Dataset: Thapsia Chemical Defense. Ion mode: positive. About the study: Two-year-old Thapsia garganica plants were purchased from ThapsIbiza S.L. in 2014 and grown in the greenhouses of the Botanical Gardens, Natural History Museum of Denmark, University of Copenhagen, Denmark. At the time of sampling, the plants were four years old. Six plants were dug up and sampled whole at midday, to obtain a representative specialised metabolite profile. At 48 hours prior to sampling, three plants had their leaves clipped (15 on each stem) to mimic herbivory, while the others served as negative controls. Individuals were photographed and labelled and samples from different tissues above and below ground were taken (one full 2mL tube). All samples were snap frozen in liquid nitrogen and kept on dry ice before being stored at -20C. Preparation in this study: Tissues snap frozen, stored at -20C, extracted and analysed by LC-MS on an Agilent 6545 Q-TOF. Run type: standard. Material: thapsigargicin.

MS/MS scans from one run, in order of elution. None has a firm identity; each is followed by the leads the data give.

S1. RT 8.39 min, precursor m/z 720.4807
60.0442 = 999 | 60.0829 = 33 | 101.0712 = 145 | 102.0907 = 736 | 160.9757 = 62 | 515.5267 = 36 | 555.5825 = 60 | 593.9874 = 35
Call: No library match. No formula scored well. Small ions: 101.0712 C4H9N2O+, 60.0442 C2H6NO+.

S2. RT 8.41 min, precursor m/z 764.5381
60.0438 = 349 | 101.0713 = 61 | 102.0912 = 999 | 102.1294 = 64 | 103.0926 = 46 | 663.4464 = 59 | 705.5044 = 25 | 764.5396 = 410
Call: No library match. No formula scored well. Small ions: 101.0713 C4H9N2O+, 60.0438 C2H6NO+.

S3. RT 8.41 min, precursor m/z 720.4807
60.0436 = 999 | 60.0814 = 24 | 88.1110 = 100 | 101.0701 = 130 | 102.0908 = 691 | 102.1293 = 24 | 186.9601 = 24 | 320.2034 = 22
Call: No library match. No formula scored well. Small ions: 101.0701 C4H9N2O+, 88.1110 C5H14N+, 60.0436 C2H6NO+.

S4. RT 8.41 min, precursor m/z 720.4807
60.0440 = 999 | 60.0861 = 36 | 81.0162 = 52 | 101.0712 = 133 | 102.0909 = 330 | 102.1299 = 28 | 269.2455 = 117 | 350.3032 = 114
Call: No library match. No formula scored well. Small ions: 101.0712 C4H9N2O+, 60.0440 C2H6NO+.

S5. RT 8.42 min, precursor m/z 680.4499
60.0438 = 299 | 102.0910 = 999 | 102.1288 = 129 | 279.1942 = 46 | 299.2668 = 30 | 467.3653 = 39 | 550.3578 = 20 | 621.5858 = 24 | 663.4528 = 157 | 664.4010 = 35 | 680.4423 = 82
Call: A weak lead: PS 28:0, C34H66NO10P, [M+H]+. This scan alone may not settle the call.
Peaks: 680.4423 = precursor | 279.1942 = C17H27O3+ | 102.0910 = C5H12NO+ | 60.0438 = C2H6NO+

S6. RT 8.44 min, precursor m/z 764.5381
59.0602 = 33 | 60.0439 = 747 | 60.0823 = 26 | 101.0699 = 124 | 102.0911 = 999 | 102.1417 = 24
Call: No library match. No formula scored well. Small ions: 101.0699 C4H9N2O+, 60.0439 C2H6NO+.

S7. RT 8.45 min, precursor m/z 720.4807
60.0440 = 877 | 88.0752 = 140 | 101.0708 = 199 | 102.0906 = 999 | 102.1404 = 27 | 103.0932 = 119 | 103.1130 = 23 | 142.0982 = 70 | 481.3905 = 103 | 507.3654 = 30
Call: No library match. No formula scored well. Small ions: 101.0708 C4H9N2O+, 88.0752 C4H10NO+, 60.0440 C2H6NO+.

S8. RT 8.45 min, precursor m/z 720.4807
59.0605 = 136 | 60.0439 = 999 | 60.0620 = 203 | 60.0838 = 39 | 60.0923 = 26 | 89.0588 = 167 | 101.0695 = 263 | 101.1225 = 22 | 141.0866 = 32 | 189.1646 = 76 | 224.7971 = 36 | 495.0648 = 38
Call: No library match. No formula scored well. Small ions: 101.0695 C4H9N2O+, 89.0588 C4H9O2+, 60.0439 C2H6NO+, 59.0605 C2H7N2+. Often a marker: 89.0588 (polyethylene glycol unit); isomers are possible.

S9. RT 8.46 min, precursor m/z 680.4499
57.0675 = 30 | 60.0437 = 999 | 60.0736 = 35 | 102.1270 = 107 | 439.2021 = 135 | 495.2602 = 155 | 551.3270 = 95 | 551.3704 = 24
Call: A weak lead: PS 28:0, C34H66NO10P, [M+H]+. This scan alone may not settle the call.
Peaks: 102.1270 = C6H16N+ | 60.0437 = C2H6NO+

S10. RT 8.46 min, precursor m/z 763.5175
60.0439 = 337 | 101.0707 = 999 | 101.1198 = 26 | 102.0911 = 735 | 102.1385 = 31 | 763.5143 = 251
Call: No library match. No formula scored well. Small ions: 101.0707 C4H9N2O+, 60.0439 C2H6NO+.

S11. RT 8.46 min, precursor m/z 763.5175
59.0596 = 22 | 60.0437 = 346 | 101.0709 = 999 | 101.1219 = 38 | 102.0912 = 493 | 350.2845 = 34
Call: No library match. No formula scored well. Small ions: 101.0709 C4H9N2O+, 60.0437 C2H6NO+.

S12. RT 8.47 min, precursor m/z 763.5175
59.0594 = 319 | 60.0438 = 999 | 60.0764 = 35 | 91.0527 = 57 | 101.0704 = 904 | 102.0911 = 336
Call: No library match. No formula scored well. Small ions: 101.0704 C4H9N2O+, 60.0438 C2H6NO+, 59.0594 C2H7N2+.

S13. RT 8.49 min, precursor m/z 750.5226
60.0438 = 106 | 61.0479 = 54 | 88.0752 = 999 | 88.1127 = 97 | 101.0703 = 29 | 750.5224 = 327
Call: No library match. No formula scored well. Small ions: 88.1127 C5H14N+, 88.0752 C4H10NO+, 60.0438 C2H6NO+.

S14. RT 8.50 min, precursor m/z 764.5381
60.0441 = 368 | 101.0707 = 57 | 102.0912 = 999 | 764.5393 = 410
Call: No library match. No formula scored well. Small ions: 101.0707 C4H9N2O+, 60.0441 C2H6NO+.

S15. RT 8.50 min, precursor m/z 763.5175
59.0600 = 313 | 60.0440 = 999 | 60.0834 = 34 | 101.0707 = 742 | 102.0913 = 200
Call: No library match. No formula scored well. Small ions: 101.0707 C4H9N2O+, 60.0440 C2H6NO+, 59.0600 C2H7N2+.

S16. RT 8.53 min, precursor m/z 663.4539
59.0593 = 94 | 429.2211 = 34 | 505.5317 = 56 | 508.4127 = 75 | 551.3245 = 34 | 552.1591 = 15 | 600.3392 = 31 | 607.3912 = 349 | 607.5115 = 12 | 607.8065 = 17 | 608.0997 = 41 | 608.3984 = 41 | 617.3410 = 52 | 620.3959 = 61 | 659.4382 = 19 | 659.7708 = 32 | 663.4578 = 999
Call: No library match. No formula scored well. Neutral losses: C4H8 to 607.3912. Small ions: 59.0593 C2H7N2+.

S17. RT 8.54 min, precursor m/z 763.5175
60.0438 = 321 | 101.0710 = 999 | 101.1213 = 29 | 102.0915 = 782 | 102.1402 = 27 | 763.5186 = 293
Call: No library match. No formula scored well. Small ions: 101.0710 C4H9N2O+, 60.0438 C2H6NO+.

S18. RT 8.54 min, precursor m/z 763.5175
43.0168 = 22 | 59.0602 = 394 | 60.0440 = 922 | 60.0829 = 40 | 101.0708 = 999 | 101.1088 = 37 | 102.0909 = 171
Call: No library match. No formula scored well. Small ions: 101.0708 C4H9N2O+, 60.0440 C2H6NO+, 59.0602 C2H7N2+.

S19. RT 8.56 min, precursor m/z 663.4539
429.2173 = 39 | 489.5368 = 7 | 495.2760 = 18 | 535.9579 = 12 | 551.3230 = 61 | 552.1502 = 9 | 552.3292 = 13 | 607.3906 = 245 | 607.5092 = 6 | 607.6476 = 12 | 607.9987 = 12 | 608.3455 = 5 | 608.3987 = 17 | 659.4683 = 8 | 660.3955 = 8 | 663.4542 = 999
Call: [M+H]+ of C42H63O4P, probably Tris(2,4-di-tert-butylphenyl)phosphate, CC(C)(C)c1ccc(OP(=O)(Oc2ccc(C(C)(C)C)cc2C(C)(C)C)Oc2ccc(C(C)(C)C)cc2C(C)(C)C)c(C(C)(C)C)c1.
Peaks: 663.4542 = precursor | 607.3906 = C38H56O4P+ loss of C4H8 | 551.3230 = C34H48O4P+ | 429.2173 = C25H34O4P+
Candidates for C42H63O4P [M+H]+, with the chance of each: Tris(2,4-di-tert-butylphenyl)phosphate, CC(C)(C)c1ccc(OP(=O)(Oc2ccc(C(C)(C)C)cc2C(C)(C)C)Oc2ccc(C(C)(C)C)cc2C(C)(C)C)c(C(C)(C)C)c1 72% | other 28%

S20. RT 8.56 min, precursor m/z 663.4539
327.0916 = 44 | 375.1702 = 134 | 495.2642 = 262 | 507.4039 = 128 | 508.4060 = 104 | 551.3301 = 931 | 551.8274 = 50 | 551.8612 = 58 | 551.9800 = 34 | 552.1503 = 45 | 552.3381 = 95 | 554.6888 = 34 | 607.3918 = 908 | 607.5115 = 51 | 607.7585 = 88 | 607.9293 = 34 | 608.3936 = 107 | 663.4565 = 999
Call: [M+H]+ of C42H63O4P, probably Tris(2,4-di-tert-butylphenyl)phosphate, CC(C)(C)c1ccc(OP(=O)(Oc2ccc(C(C)(C)C)cc2C(C)(C)C)Oc2ccc(C(C)(C)C)cc2C(C)(C)C)c(C(C)(C)C)c1. Class: Organic phosphoric acids and derivatives.
Peaks: 663.4565 = precursor | 607.3918 = C38H56O4P+ loss of C4H8 | 552.3381 = C34H49O4P+• | 551.3301 = C34H48O4P+ | 495.2642 = C30H40O4P+ | 375.1702 = C21H28O4P+
Candidates for C42H63O4P [M+H]+, with the chance of each: Tris(2,4-di-tert-butylphenyl)phosphate, CC(C)(C)c1ccc(OP(=O)(Oc2ccc(C(C)(C)C)cc2C(C)(C)C)Oc2ccc(C(C)(C)C)cc2C(C)(C)C)c(C(C)(C)C)c1 74% | other 26%

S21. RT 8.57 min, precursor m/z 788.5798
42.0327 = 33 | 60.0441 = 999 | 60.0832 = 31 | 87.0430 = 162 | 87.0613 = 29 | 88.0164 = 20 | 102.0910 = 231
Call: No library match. No formula scored well. Small ions: 87.0430 C4H7O2+, 60.0441 C2H6NO+.

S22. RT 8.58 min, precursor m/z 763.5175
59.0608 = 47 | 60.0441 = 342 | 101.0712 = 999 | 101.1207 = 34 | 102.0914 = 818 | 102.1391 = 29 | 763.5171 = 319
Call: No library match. No formula scored well. Small ions: 101.0712 C4H9N2O+, 60.0441 C2H6NO+.

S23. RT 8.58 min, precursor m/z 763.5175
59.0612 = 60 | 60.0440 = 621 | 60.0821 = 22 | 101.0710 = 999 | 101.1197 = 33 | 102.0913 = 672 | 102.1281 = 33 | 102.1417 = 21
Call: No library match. No formula scored well. Small ions: 101.0710 C4H9N2O+, 60.0440 C2H6NO+, 59.0612 C2H7N2+.

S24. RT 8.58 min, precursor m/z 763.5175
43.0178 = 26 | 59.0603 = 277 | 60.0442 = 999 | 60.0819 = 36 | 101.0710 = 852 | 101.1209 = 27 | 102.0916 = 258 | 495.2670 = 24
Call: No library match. No formula scored well. Small ions: 102.0916 C5H12NO+, 101.0710 C4H9N2O+, 60.0442 C2H6NO+, 59.0603 C2H7N2+.

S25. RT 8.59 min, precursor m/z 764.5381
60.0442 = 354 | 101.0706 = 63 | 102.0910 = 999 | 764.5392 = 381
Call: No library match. No formula scored well. Small ions: 101.0706 C4H9N2O+, 60.0442 C2H6NO+.
